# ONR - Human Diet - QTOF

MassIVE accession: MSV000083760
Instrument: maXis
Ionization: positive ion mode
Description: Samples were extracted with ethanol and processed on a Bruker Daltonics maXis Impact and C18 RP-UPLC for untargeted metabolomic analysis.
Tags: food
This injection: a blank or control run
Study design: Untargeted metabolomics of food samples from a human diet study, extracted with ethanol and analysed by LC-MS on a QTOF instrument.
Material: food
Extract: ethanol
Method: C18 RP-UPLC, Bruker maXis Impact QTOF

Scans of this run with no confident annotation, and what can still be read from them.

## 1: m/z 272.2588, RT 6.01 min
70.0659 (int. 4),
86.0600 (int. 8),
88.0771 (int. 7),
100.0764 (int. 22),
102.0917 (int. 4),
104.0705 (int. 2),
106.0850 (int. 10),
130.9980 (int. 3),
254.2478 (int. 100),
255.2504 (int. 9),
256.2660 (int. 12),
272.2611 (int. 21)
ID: Likely formula C16H33NO2 ([M+H]+, ion C16H34NO2+).
Ranked candidates for C16H33NO2 [M+H]+: CCCCCCCCCCCCN1CCOC(O)C1 (in silico), p=11%; none of these, p=89%
Assigned peaks: 86.0600 C4H8NO+; 100.0764 C5H10NO+; 254.2478 C16H32NO+ (H2O lost); 272.2611 C16H34NO2+ (precursor)

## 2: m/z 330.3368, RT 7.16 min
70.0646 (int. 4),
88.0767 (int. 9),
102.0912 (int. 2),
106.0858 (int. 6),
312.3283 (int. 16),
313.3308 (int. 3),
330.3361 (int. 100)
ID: The ion is C20H44NO2+. Class: Fatty Acyls.

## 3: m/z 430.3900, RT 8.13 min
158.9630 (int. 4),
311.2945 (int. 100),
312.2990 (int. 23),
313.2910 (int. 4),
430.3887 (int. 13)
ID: [M]+ of C25H52NO4; a weak lead is bis(2-hydroxyethyl)-methyl-(2-octadecanoyloxyethyl)azanium, CCCCCCCCCCCCCCCCCC(=O)OCC[N+](C)(CCO)CCO or something close to it.
Ranked candidates: bis(2-hydroxyethyl)-methyl-(2-octadecanoyloxyethyl)azanium, CCCCCCCCCCCCCCCCCC(=O)OCC[N+](C)(CCO)CCO as [M]+, p=62%; 2-(2-prop-2-enoxyethoxy)ethyl octadecanoate, C=CCOCCOCCOC(=O)CCCCCCCCCCCCCCCCC as [M+NH4]+, p=4%; 2-[2-[2-(methylamino)ethoxy]ethoxy]ethyl octadecanoate, CCCCCCCCCCCCCCCCCC(=O)OCCOCCOCCNC as [M+H]+, p=3%; none of these, p=31%
Assigned peaks: 311.2945 C20H39O2+; 430.3887 C25H52NO4+ (precursor)

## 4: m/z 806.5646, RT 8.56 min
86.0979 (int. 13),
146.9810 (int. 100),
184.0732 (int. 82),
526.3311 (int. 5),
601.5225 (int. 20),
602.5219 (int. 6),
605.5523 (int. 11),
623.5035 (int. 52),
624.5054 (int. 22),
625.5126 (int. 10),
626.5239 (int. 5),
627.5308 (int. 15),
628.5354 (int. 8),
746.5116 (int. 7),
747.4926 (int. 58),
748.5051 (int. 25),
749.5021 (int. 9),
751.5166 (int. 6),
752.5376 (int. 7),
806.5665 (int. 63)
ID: Best ion formula, uncertain: C44H82NNaO8P+. This scan alone may not settle the call.
Assigned peaks: 146.9810 C2H5NaO4P+; 526.3311 C28H49NO6P+; 601.5225 C42H67NO+•; 605.5523 C39H73O4+; 626.5239 C35H74NNaO4P+; 627.5308 C39H72NaO4+; 746.5116 C41H74NNaO7P+ (C3H8O lost); 747.4926 C41H73NaO8P+ (C3H9N lost); 806.5665 C44H82NNaO8P+ (precursor)

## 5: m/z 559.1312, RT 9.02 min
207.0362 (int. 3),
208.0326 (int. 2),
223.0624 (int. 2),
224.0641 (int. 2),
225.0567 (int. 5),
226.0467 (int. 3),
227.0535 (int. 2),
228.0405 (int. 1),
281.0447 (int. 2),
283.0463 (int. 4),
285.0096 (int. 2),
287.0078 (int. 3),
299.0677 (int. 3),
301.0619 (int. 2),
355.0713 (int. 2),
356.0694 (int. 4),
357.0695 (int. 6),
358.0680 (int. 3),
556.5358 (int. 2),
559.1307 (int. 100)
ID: Likely siloxane background ion. This scan alone may not settle the call.

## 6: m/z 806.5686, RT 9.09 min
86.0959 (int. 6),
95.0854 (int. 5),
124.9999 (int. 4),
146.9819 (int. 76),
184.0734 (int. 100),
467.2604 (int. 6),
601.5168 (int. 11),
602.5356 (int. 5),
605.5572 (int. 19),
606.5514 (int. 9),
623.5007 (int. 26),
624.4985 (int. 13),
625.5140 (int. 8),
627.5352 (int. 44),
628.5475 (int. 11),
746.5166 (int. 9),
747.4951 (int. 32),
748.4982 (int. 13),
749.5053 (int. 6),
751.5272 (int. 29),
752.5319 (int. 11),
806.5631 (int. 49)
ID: Likely formula C46H80NO8P ([M+H]+, ion C46H81NO8P+).
Assigned peaks: 86.0959 C5H12N+; 95.0854 C7H11+; 124.9999 C2H6O4P+; 184.0734 C5H15NO4P+; 601.5168 C39H69O4+; 623.5007 C34H72O7P+; 627.5352 C41H71O4+; 628.5475 C44H70NO+; 747.4951 C43H72O8P+ (C3H9N lost); 751.5272 C43H76O8P+ (C3H5N lost); 806.5631 C46H81NO8P+ (precursor)

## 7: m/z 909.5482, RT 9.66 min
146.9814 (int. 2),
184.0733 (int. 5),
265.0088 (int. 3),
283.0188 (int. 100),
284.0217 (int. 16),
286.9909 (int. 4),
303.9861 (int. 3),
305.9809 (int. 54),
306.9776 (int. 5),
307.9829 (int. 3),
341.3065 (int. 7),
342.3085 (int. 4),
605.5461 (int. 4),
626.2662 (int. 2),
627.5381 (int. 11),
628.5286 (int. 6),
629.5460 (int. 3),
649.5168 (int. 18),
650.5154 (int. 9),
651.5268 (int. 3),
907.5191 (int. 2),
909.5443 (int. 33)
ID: A weak lead: PI 38:4, C47H83O13P, [M+Na]+.
Assigned peaks: 283.0188 C6H13NaO9P+; 341.3065 C21H41O3+; 605.5461 C37H74NaO4+; 909.5443 C47H83NaO13P+ (precursor)

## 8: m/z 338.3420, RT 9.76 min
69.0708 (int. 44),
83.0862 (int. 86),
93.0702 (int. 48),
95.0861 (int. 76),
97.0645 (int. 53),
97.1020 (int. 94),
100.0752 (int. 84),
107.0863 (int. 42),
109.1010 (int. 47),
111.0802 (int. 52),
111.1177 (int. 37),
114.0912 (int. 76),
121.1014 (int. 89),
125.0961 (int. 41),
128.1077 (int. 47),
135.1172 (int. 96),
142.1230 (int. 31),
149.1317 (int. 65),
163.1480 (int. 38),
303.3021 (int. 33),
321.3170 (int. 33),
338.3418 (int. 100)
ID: Likely formula C22H43NO ([M+H]+, ion C22H44NO+). Class: Fatty Acyls.
Assigned peaks: 69.0708 C5H9+; 83.0862 C6H11+; 93.0702 C7H9+; 95.0861 C7H11+; 97.0645 C6H9O+; 97.1020 C7H13+; 100.0752 C5H10NO+; 107.0863 C8H11+; 109.1010 C8H13+; 111.0802 C7H11O+; 111.1177 C8H15+; 114.0912 C6H12NO+; 121.1014 C9H13+; 125.0961 C8H13O+; 128.1077 C7H14NO+; 135.1172 C10H15+; 142.1230 C8H16NO+; 149.1317 C11H17+; 163.1480 C12H19+; 338.3418 C22H44NO+ (precursor)

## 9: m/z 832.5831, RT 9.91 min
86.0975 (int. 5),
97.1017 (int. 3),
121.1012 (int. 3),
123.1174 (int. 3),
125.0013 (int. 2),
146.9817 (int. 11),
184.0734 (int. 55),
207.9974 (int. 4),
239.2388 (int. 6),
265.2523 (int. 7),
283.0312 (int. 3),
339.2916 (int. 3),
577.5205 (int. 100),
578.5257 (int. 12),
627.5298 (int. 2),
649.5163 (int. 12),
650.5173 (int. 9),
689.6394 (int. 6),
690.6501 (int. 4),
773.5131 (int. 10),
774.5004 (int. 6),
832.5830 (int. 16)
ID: Likely formula C48H82NO8P ([M+H]+, ion C48H83NO8P+). This scan alone may not settle the call.
Assigned peaks: 184.0734 C5H15NO4P+; 265.2523 C18H33O+; 577.5205 C37H69O4+; 649.5163 C36H74O7P+; 650.5173 C42H68NO4+; 773.5131 C45H74O8P+ (C3H9N lost); 832.5830 C48H83NO8P+ (precursor)

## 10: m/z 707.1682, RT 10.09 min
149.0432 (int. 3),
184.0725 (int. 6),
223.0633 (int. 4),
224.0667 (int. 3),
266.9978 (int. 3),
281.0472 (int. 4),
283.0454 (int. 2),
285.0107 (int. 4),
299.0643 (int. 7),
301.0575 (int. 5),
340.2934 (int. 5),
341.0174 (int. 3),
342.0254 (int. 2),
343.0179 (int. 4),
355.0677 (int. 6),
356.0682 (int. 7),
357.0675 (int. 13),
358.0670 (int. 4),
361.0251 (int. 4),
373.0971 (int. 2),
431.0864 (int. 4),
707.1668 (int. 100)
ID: No confident formula. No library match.

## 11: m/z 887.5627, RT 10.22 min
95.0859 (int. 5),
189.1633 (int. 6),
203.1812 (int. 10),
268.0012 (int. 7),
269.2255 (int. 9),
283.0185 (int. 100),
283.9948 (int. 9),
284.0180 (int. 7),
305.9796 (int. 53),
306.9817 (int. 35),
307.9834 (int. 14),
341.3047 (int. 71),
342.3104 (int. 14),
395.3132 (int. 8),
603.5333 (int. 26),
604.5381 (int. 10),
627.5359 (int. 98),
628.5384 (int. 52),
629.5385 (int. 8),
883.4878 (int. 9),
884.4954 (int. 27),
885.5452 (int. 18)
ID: Best ion formula, uncertain: C47H84O13P+.

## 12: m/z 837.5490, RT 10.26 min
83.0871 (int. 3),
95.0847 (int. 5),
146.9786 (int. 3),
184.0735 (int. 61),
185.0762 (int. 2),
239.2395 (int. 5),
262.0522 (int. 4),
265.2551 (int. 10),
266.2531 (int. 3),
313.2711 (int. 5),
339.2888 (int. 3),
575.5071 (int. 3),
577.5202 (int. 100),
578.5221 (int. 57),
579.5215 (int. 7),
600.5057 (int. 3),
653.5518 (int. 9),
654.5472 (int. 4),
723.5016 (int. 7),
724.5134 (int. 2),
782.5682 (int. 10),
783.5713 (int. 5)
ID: Probably PS 40:6, C46H78NO10P, as [M+H]+. What was isolated is the M+1 isotope of that ion.

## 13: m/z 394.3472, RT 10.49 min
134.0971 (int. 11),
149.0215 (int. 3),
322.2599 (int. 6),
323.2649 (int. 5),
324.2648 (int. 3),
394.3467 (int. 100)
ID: [M+H]+ of C28H43N, probably DODPA, CC(C)(C)CC(C)(C)c1ccc(Nc2ccc(C(C)(C)CC(C)(C)C)cc2)cc1.

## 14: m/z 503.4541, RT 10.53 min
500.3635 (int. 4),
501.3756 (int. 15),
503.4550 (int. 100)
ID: The ion is C30H60N2NaO2+. This ion alone may not settle the call.

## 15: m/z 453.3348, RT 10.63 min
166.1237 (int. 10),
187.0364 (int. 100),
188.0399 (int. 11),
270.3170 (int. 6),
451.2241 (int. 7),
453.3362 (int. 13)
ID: Best ion formula, uncertain: C28H46NaO3+. This ion alone may not settle the call.
Assigned peaks: 187.0364 C9H8NaO3+; 453.3362 C28H46NaO3+ (precursor)

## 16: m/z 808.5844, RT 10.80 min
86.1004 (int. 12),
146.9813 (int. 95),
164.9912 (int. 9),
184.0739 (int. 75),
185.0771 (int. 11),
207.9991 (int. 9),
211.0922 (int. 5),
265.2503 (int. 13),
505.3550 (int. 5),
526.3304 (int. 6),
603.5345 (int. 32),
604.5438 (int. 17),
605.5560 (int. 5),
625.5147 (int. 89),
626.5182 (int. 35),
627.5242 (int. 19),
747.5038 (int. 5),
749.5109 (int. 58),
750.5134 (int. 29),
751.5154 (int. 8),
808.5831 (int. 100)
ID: The ion is C44H84NNaO8P+.
Assigned peaks: 146.9813 C2H5NaO4P+; 207.9991 C3H8NNaO6P+; 265.2503 C16H34NaO+; 526.3304 C28H49NO6P+; 749.5109 C41H75NaO8P+ (C3H9N lost); 808.5831 C44H84NNaO8P+ (precursor)

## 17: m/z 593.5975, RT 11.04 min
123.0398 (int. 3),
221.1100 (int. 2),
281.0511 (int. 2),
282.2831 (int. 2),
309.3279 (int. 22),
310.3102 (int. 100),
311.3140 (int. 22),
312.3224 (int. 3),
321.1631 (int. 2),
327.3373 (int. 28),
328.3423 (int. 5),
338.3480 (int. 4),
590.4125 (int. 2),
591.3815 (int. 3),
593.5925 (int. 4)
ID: [M+H]+ of C38H76N2O2; probably CCCCCCCCCCCCCCCCCC(=O)NCCNC(=O)CCCCCCCCCCCCCCCCC or a near isomer.
Ranked candidates for C38H76N2O2 [M+H]+: CCCCCCCCCCCCCCCCCC(=O)NCCNC(=O)CCCCCCCCCCCCCCCCC, p=75%; none of these, p=25%
Assigned peaks: 309.3279 C20H41N2+; 310.3102 C20H40NO+; 327.3373 C20H43N2O+; 593.5925 C38H77N2O2+ (precursor)

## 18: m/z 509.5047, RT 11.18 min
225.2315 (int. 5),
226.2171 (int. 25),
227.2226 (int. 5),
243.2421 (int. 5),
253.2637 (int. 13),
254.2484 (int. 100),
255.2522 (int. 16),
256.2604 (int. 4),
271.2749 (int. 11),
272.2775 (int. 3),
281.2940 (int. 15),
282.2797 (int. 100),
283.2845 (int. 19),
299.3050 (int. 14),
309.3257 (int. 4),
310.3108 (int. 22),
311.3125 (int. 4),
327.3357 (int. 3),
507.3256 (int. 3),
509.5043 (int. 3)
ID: [M+H]+ of C32H64N2O2; a weak lead is N-[2-(tetradecanoylamino)ethyl]hexadecanamide, CCCCCCCCCCCCCCCC(=O)NCCNC(=O)CCCCCCCCCCCCC or something close to it.
Ranked candidates for C32H64N2O2 [M+H]+: N-[2-(tetradecanoylamino)ethyl]hexadecanamide, CCCCCCCCCCCCCCCC(=O)NCCNC(=O)CCCCCCCCCCCCC, p=50%; none of these, p=50%
Assigned peaks: 226.2171 C14H28NO+; 253.2637 C16H33N2+; 254.2484 C16H32NO+; 271.2749 C16H35N2O+; 282.2797 C18H36NO+; 299.3050 C18H39N2O+; 310.3108 C20H40NO+; 509.5043 C32H65N2O2+ (precursor)

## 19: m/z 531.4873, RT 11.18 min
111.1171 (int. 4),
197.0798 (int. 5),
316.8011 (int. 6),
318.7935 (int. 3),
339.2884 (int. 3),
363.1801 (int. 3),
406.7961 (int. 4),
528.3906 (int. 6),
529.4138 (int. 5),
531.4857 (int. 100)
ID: The ion is C32H64N2NaO2+. This ion alone may not settle the call.

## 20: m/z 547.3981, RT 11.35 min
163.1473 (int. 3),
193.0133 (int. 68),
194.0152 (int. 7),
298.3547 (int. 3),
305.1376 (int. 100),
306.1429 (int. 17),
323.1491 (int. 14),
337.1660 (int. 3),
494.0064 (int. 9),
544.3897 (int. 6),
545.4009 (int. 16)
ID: Likely formula C33H54O6 ([M+H]+, ion C33H55O6+).
Ranked candidates for C33H54O6 [M+H]+: Tris(2-ethylhexyl)trimellitate, CCCCC(CC)COC(=O)c1ccc(C(=O)OCC(CC)CCCC)c(C(=O)OCC(CC)CCCC)c1, p=27%; trioctyl benzene-1,2,4-tricarboxylate, CCCCCCCCOC(=O)c1ccc(C(=O)OCCCCCCCC)c(C(=O)OCCCCCCCC)c1, p=19%; tris(6-methylheptyl) benzene-1,2,4-tricarboxylate, CC(C)CCCCCOC(=O)c1ccc(C(=O)OCCCCCC(C)C)c(C(=O)OCCCCCC(C)C)c1, p=5%; trioctan-2-yl benzene-1,2,4-tricarboxylate, CCCCCCC(C)OC(=O)c1ccc(C(=O)OC(C)CCCCCC)c(C(=O)OC(C)CCCCCC)c1, p=4%; none of these, p=45%
Assigned peaks: 193.0133 C9H5O5+; 305.1376 C17H21O5+; 323.1491 C17H23O6+

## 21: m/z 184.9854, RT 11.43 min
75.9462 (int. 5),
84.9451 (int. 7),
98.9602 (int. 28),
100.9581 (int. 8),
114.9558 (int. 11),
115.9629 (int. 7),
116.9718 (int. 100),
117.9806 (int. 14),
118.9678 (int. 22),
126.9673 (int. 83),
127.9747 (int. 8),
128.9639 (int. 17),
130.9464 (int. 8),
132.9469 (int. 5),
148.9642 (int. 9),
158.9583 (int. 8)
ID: Likely inorganic or metal-containing ion.

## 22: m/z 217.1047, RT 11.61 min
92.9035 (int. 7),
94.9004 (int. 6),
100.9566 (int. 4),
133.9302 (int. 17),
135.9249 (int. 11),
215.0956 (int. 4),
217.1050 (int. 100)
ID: Likely inorganic or metal-containing ion.
